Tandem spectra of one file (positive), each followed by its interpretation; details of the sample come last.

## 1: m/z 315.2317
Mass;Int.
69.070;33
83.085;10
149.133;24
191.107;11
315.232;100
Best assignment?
Ion C21H31O2+, likely [M+H]+ of C21H30O2; structure open.
Ranked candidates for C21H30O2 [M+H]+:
  delta9-Tetrahydrocannabinol, CCCCCc1cc(O)c2c(c1)OC(C)(C)C1CCC(C)=CC21 36%
  CC(C)(C)CC1CC(Oc2ccc3cc(C(C)(C)C)oc3c2)C1 7%
  O-Methyl sugiyl ether, COc1cc2c(cc1C(C)C)C(=O)CC1C(C)(C)CCCC21C 6%
  CC(C)=CCCC1(C)COc2c(C)cc(O)c3c2C1CCC3C 6%
  CCCCCc1cc(O)c2c(c1)OC(C)(C)C1=C2C(C)CCC1 4%
  something else 41%
Fragment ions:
  69.070: C5H9+
  83.085: C6H11+
  149.133: C11H17+
  191.107: C12H15O2+
  315.232: C21H31O2+ precursor

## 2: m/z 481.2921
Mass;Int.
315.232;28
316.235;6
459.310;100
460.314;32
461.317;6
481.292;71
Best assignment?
Composition C28H42NaO5+; not identified further. Another ion of the same compound would help confirm this. Some main peaks are unassigned, so the spectrum may be mixed.

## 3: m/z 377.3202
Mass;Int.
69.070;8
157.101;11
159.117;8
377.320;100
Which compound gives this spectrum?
Ion formula probably C28H41+.
Ranked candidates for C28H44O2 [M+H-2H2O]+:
  CC(C)C(C)C=CC(C)C1CCC2C3=CC=C4CC(O)C(O)CC4(C)C3CCC21C 5%
  CC1=C(C=CC2=CCCC3(C)C2CCC3C(C)C=CC(C)C(C)C)CC(O)CC1O 5%
  something else 90%
Fragment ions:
  69.070: C5H9+
  157.101: C12H13+
  159.117: C12H15+
  377.320: C28H41+ precursor
